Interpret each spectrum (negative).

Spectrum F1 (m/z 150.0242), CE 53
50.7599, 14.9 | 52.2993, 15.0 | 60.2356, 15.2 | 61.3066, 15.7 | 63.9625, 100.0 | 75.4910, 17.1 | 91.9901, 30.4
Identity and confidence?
Reads as inorganic or metal-containing ion. A better scan would help confirm this. Estimated probability 0.78. The spectrum may be mixed. Retention 9.8 min.

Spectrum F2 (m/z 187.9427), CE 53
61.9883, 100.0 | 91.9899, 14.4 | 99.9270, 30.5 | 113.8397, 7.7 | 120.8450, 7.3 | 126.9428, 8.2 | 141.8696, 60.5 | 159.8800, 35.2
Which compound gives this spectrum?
Reads as inorganic or metal-containing ion. Estimated probability 0.80. The spectrum may be mixed. Retention 9.8 min.

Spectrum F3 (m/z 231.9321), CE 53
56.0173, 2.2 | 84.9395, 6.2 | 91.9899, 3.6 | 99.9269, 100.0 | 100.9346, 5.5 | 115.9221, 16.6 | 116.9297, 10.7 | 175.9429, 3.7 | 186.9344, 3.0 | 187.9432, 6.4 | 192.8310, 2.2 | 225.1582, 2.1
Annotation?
Reads as inorganic or metal-containing ion. Estimated probability 0.80. Retention 9.8 min.

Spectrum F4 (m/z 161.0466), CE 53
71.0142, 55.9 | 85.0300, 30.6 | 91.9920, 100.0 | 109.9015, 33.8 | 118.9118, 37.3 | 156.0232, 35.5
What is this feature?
Best ion formula, uncertain: C7H5N4O-. This ion alone may not settle the call. The spectrum may be mixed. Retention 9.8 min.

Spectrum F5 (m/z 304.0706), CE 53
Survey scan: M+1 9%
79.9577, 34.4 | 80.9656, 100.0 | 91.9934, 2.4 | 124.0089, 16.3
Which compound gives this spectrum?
Likely calcium adduct ion: CaC10H18NO7-. Estimated probability 0.55. Retention 9.8 min.

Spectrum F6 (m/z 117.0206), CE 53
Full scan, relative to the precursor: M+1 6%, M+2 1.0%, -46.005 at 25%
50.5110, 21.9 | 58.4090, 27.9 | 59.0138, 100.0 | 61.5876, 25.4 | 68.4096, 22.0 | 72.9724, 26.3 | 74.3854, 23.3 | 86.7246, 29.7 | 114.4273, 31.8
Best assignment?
Best ion formula, uncertain: C5HN4-. This ion alone may not settle the call. Much of the strong signal is not assigned to this ion. Retention 9.8 min.

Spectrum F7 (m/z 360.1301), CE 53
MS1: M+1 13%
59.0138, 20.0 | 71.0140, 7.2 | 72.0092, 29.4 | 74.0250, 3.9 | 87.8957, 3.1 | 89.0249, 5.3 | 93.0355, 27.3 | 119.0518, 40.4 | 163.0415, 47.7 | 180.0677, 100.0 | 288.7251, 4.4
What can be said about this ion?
Mass differences fit C6H12O6 to 180.0677. Small ions: 89.0249 C3H5O3-, 72.0092 C2H2NO2-, 71.0140 C3H3O2-, 59.0138 C2H3O2-. Retention 9.9 min.

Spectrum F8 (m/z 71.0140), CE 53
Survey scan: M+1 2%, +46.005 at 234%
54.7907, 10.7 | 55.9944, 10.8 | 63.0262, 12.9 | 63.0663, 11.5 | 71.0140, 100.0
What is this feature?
Best ion formula, uncertain: C3H3O2-. A better scan would help confirm this. Retention 9.9 min.

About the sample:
Organism: Mus musculus
Mass spectrometer: Thermo Q Exactive Orbitrap
Run details: treatment: intracerebroventricular leptin; material: duodenum intestinal content; time: 4 h after injection; dose: 3 µg per mouse; treatment group: Leptin; chromatography: HILIC; Merck SeQuant ZIC-HILIC (150 x 2.1 mm, 5 µm)
Data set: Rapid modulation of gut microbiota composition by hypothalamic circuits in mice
